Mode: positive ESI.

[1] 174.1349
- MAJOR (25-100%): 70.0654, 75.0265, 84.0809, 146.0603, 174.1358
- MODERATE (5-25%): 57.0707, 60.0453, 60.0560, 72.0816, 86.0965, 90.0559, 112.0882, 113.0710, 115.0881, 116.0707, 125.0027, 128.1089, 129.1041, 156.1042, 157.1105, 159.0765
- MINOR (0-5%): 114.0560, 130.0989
Tentative composition C6H16N5O+. This spectrum alone may not be enough to confirm it. Retention 1.3 min.

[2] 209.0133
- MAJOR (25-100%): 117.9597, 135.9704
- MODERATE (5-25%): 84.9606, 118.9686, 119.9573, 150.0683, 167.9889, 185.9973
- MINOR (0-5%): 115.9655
Reads as inorganic or metal-containing ion. Retention 7.8 min.

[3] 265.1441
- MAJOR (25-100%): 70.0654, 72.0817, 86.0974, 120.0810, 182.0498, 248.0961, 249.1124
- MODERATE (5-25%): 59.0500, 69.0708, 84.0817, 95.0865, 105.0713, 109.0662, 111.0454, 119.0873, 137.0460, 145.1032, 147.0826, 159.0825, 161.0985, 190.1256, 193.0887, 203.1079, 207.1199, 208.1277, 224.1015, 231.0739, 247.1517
Fragments with one fitting formula: 120.0810 C8H10N+, 95.0865 C7H11+, 86.0974 C5H12N+, 84.0817 C5H10N+, 72.0817 C4H10N+, 70.0654 C4H8N+, 69.0708 C5H9+, 59.0500 C3H7O+. Often a marker: 120.0810 (phenylalanine immonium), 86.0974 (leucine or isoleucine immonium), 70.0654 (proline immonium); isomers are possible. Retention 2.5 min.

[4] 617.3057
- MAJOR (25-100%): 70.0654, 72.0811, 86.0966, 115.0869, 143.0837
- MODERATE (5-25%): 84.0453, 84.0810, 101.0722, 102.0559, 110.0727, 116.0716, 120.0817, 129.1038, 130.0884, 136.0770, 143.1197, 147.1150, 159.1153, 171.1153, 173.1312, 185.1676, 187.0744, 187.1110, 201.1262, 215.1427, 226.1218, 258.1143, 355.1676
Fragments with one fitting formula: 120.0817 C8H10N+, 116.0716 C5H10NO2+, 115.0869 C5H11N2O+, 102.0559 C4H8NO2+, 86.0966 C5H12N+, 84.0810 C5H10N+, 84.0453 C4H6NO+, 72.0811 C4H10N+, 70.0654 C4H8N+. Often a marker: 86.0966 (leucine or isoleucine immonium), 84.0810 (lysine or pipecolate immonium), 70.0654 (proline immonium); isomers are possible. Retention 2.1 min.

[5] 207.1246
- MAJOR (25-100%): 70.0654 [C4H8N+], 83.0604 [C4H7N2+], 95.0603 [C5H7N2+], 97.0761 [C5H9N2+], 98.0714 [C4H8N3+], 109.0761 [C6H9N2+ (loss of C4H6N2O)], 110.0714 [C5H8N3+ (loss of C5H7NO)], 111.0930, 112.0871 [C5H10N3+ (loss of C5H5NO)], 115.9643, 122.0715 [C6H8N3+ (loss of C4H7NO)], 123.0918 [C7H11N2+ (loss of C3H4N2O)], 124.0873 [C6H10N3+ (loss of C4H5NO)], 137.0825 [C6H9N4+ (loss of C4H6O)], 138.1029 [C7H12N3+ (loss of C3H3NO)], 148.0873 [C8H10N3+ (loss of C2H5NO)], 149.0842 [C9H11NO+•], 150.0663 [C7H8N3O+ (loss of C3H7N)], 150.1028 [C8H12N3+ (loss of C2H3NO)], 161.0822 [C8H9N4+ (loss of C2H6O)], 163.0978 [C8H11N4+ (loss of C2H4O)], 165.1159, 166.0988 [C8H12N3O+ (loss of C2H3N)], 166.1111 [C9H14N2O+•], 179.0930 [C8H11N4O+ (loss of C2H4)], 207.1265 [C10H15N4O+ (precursor)]
- MODERATE (5-25%): 165.0770 [C7H9N4O+ (loss of C3H6)], 191.1320
Tentative composition C10H15N4O+. This ion alone may not settle the call. Retention 6.0 min.

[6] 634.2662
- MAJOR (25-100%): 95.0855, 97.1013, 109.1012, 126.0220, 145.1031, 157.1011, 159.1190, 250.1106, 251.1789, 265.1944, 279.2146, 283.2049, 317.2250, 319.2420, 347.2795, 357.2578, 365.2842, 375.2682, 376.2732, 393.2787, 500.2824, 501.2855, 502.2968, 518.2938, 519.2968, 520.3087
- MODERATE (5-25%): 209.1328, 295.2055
Fragments with one fitting formula: 157.1011 C12H13+, 109.1012 C8H13+, 97.1013 C7H13+, 95.0855 C7H11+. Retention 4.1 min.

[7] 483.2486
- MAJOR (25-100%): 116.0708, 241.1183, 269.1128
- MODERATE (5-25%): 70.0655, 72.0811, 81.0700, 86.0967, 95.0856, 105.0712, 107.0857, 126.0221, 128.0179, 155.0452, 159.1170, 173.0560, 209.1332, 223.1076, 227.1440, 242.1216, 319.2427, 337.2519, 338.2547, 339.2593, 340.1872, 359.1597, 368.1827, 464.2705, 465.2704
Fragments with one fitting formula: 159.1170 C12H15+, 116.0708 C5H10NO2+, 107.0857 C8H11+, 95.0856 C7H11+, 86.0967 C5H12N+, 81.0700 C6H9+, 72.0811 C4H10N+, 70.0655 C4H8N+. Retention 3.3 min.

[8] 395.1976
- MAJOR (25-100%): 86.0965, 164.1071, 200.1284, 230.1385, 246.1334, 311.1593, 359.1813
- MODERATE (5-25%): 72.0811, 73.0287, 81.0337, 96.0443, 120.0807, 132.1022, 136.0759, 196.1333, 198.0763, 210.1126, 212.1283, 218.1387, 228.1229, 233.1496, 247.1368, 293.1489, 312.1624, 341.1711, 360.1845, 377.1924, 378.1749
Fragments with one fitting formula: 120.0807 C8H10N+, 86.0965 C5H12N+, 73.0287 C3H5O2+, 72.0811 C4H10N+. Often a marker: 86.0965 (leucine or isoleucine immonium); isomers are possible. Retention 0.5 min.

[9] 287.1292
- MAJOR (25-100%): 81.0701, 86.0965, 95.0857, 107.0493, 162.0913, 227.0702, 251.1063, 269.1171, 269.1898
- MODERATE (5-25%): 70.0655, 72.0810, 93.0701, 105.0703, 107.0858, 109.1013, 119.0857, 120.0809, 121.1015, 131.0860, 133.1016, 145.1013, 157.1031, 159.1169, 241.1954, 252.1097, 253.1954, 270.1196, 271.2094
Fragments with one fitting formula: 159.1169 C12H15+, 145.1013 C11H13+, 133.1016 C10H13+, 131.0860 C10H11+, 121.1015 C9H13+, 120.0809 C8H10N+, 119.0857 C9H11+, 109.1013 C8H13+, 107.0858 C8H11+, 105.0703 C8H9+, 95.0857 C7H11+, 93.0701 C7H9+, 86.0965 C5H12N+, 81.0701 C6H9+, 72.0810 C4H10N+, 70.0655 C4H8N+. Often a marker: 120.0809 (phenylalanine immonium), 86.0965 (leucine or isoleucine immonium), 70.0655 (proline immonium); isomers are possible. Retention 2.7 min.

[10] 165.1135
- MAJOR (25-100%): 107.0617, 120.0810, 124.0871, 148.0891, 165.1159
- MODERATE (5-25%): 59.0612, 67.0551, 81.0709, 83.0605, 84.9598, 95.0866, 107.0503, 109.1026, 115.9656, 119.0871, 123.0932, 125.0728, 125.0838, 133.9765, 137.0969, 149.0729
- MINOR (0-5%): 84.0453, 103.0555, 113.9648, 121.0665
Composition C8H13N4+; not identified further. This scan alone may not settle the call. Retention 5.3 min.

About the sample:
Organism or sample type: Mus musculus
Acquired on: Q-Exactive
Preparation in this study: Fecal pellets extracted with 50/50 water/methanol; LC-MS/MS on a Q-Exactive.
Sample metadata: setting: In chamber; extract: 50/50 water/methanol; treatment: intermittent hypoxia (IHH); latitude and longitude as deposited: 32.84 N, 117.26 W; dose: 8 weeks; genotype: LDLR knockout; time: collection 17; cage: 2; material: feces; medium: high-fat diet
Title: Mouse Fecal Metabolites
